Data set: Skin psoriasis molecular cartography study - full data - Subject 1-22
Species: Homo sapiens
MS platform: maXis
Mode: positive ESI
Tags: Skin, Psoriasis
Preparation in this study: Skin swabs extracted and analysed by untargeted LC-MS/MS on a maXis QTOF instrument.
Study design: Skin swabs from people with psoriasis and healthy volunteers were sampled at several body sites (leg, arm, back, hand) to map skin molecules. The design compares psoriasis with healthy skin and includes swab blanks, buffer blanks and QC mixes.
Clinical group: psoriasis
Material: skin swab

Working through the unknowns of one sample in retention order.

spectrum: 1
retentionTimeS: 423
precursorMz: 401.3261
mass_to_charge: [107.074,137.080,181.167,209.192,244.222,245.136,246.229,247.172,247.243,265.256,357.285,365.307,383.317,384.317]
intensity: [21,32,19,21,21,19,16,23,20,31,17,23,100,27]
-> Best ion formula, uncertain: C23H45O5+.

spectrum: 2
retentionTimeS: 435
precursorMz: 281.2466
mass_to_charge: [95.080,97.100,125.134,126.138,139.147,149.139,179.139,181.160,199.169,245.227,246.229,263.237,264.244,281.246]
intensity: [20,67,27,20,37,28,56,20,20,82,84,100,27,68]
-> The ion is C18H33O2+. Much of the strong signal is not assigned to this ion.

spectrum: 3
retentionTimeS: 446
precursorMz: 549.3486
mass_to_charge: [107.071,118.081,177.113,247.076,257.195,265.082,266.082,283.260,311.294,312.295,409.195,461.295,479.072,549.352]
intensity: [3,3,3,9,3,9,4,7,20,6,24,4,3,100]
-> No confident formula. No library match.

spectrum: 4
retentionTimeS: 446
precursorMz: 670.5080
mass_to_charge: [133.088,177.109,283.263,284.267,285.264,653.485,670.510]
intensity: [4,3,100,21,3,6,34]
label: [null,null,"C18H35O2+",null,null,"C34H69O11+ (loss of NH3)","precursor"]
-> [M+NH4]+ of C34H68O11; probably CCCCCCCCCCCCCCCC(=O)OCCOCCOCCOCCOCCOCCOCCOCCOCCO or a near isomer. Class: Fatty Acyls.
Candidates for C34H68O11 [M+NH4]+, with the chance of each: CCCCCCCCCCCCCCCC(=O)OCCOCCOCCOCCOCCOCCOCCOCCOCCO 0.70; not listed 0.30

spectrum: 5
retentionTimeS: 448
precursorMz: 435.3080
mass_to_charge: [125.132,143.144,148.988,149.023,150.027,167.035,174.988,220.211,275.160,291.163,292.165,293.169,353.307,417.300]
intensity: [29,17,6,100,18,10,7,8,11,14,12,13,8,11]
label: ["C9H17+","C9H19O+",null,"C8H5O3+",null,null,null,null,null,null,"C17H24O4+•",null,"C22H41O3+ (loss of C4H2O2)","C26H41O4+ (loss of H2O)"]
-> Best ion formula, uncertain: C26H43O5+. This scan alone may not settle the call.

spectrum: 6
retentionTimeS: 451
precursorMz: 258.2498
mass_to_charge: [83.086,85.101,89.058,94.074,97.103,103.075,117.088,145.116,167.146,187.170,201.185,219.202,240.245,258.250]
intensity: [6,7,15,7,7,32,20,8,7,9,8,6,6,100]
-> No confident formula. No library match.

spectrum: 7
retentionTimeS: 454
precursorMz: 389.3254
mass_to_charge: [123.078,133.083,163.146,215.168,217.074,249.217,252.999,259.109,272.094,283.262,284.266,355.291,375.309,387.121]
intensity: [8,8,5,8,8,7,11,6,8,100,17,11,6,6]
label: [null,null,null,null,null,null,null,null,null,"C18H35O2+ (loss of C4H10O3)",null,null,"C21H43O5+ (loss of CH2)",null]
-> Tentatively 2-[2-(2-hydroxyethoxy)ethoxy]ethyl hexadecanoate, CCCCCCCCCCCCCCCC(=O)OCCOCCOCCO or a related isomer (C22H44O5, [M+H]+).
Candidates for C22H44O5 [M+H]+, with the chance of each: 2-[2-(2-hydroxyethoxy)ethoxy]ethyl hexadecanoate, CCCCCCCCCCCCCCCC(=O)OCCOCCOCCO 0.66; not listed 0.34

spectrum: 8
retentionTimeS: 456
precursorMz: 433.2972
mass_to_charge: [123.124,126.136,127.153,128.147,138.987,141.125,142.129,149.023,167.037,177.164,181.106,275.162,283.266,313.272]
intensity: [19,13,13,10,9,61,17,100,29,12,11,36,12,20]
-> The ion is C26H41O5+. This scan alone may not settle the call.

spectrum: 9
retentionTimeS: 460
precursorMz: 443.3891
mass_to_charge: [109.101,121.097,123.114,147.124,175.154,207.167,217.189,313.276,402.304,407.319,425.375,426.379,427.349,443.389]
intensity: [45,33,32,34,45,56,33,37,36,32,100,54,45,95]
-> The ion is C30H51O2+. Much of the strong signal is not assigned to this ion.

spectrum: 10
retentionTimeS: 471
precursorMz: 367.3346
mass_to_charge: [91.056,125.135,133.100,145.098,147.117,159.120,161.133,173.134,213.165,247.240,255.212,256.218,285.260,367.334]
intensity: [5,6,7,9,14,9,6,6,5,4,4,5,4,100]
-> The ion is C27H43+.

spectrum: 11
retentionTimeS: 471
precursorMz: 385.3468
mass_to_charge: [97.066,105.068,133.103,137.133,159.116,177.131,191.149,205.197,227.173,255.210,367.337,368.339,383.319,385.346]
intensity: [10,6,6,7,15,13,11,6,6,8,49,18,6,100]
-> The ion is C27H45O+.

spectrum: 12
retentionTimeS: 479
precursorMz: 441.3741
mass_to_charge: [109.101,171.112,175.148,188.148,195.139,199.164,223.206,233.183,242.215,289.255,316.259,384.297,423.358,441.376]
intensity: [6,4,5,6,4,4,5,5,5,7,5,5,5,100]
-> Likely formula C30H48O2 ([M+H]+, ion C30H49O2+).

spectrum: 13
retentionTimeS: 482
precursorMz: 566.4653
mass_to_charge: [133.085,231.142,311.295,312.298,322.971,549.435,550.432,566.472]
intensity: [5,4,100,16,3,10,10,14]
label: [null,null,"C20H39O2+",null,null,"C30H61O8+ (loss of NH3)","C29H60NO8+ (loss of CH4)",null]
-> Tentatively CCCCCCCCCCCCCCCCCC(=O)OCCOCCOCCOCCOCCOCCO or a related isomer (C30H60O8, [M+NH4]+). Class: Fatty Acyls.
Candidates for C30H60O8 [M+NH4]+, with the chance of each: CCCCCCCCCCCCCCCCCC(=O)OCCOCCOCCOCCOCCOCCO 0.56; not listed 0.44

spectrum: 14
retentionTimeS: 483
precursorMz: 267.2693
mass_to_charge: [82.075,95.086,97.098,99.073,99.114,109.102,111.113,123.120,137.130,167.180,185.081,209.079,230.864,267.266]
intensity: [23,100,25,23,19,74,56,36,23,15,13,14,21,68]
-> The ion is C18H35O+. This scan alone may not settle the call.

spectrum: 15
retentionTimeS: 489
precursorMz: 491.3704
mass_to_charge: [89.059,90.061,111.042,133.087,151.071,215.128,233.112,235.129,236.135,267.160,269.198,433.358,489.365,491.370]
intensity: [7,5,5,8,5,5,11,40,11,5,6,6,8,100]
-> Fragments with one fitting formula: 133.087 C6H13O3+, 89.059 C4H9O2+. Possible markers: 133.087 (polyethylene glycol unit), 89.059 (polyethylene glycol unit). No confident formula. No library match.

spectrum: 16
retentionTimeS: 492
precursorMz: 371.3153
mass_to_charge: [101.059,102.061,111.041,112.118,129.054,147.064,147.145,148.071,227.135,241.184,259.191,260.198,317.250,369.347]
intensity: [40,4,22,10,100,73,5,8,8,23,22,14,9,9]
label: ["C5H9O2+",null,null,null,"C6H9O3+","C6H11O4+",null,null,null,null,"C14H27O4+ (loss of C8H16)",null,null,null]
-> [M+H]+ of C22H42O4; best candidate, uncertain: Di(2-ethylhexyl) adipate, CCCCC(CC)COC(=O)CCCCC(=O)OCC(CC)CCCC. Class: Fatty Acyls.
Candidates for C22H42O4 [M+H]+, with the chance of each: Di(2-ethylhexyl) adipate, CCCCC(CC)COC(=O)CCCCC(=O)OCC(CC)CCCC 0.69; bis(2,2,4-trimethylpentyl) hexanedioate, CC(C)CC(C)(C)COC(=O)CCCCC(=O)OCC(C)(C)CC(C)C 0.05; Dioctyl adipate, CCCCCCCCOC(=O)CCCCC(=O)OCCCCCCCC 0.04; not listed 0.22

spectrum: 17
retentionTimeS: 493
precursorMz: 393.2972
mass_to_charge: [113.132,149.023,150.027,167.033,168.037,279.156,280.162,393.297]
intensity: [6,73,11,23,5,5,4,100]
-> Likely formula C22H42O4 ([M+Na]+, ion C22H42NaO4+).

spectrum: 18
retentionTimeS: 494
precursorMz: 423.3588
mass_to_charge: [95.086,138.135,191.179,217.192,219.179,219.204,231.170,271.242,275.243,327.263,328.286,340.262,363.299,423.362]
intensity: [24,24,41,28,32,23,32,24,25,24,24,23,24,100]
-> Best ion formula, uncertain: C30H47O+. This scan alone may not settle the call. Much of the strong signal is not assigned to this ion.

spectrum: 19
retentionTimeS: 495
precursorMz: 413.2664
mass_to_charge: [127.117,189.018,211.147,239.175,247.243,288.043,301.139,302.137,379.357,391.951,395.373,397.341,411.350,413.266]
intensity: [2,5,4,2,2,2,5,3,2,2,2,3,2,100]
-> Best ion formula, uncertain: C24H38NaO4+.

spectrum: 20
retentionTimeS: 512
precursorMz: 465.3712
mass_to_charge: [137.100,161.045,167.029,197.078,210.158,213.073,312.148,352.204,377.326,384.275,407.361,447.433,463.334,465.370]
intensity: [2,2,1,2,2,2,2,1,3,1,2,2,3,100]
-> The ion is C30H50NaO2+. Another ion of the same compound would help confirm this.

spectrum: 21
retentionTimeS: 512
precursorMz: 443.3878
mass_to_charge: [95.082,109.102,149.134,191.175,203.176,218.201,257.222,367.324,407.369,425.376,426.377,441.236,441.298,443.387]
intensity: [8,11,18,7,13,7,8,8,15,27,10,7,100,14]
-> The ion is C30H51O2+. Much of the strong signal is not assigned to this ion.

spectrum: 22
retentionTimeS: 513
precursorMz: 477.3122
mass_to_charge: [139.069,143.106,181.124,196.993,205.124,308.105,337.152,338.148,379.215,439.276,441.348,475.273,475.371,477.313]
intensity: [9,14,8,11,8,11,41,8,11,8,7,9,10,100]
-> Best ion formula, uncertain: C26H47NaO4P+. This scan alone may not settle the call.

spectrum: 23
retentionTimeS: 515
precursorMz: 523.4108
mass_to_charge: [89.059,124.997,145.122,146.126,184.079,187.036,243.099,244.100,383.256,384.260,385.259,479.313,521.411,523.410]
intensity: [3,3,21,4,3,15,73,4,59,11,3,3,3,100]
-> Ranked ion formulas (unconfirmed): C30H55N2O5+ 0.31. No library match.

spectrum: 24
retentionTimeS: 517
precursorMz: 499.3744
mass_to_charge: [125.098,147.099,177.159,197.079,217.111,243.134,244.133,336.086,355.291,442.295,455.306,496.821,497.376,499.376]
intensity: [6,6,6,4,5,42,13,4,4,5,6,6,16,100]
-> Best ion formula, uncertain: C30H52NaO4+. Another ion of the same compound would help confirm this.

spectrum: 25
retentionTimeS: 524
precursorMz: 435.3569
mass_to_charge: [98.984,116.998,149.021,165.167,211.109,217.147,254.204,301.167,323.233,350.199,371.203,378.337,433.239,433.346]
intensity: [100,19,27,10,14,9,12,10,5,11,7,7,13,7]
label: ["H4O4P+",null,null,null,"C8H20O4P+",null,null,null,"C16H36O4P+ (loss of C8H16)",null,null,null,null,null]
-> Tentatively Tris(2-ethylhexyl)phosphate, CCCCC(CC)COP(=O)(OCC(CC)CCCC)OCC(CC)CCCC or a related isomer (C24H51O4P, [M+H]+). Class: Organic phosphoric acids and derivatives.
Candidates for C24H51O4P [M+H]+, with the chance of each: Tris(2-ethylhexyl)phosphate, CCCCC(CC)COP(=O)(OCC(CC)CCCC)OCC(CC)CCCC 0.39; trioctyl phosphate, CCCCCCCCOP(=O)(OCCCCCCCC)OCCCCCCCC 0.05; not listed 0.56

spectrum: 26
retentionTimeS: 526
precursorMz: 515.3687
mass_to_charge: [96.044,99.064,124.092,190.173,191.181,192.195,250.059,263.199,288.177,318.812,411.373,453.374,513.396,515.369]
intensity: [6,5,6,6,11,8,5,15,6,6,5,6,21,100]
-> Best ion formula, uncertain: C32H51O5+. This scan alone may not settle the call.
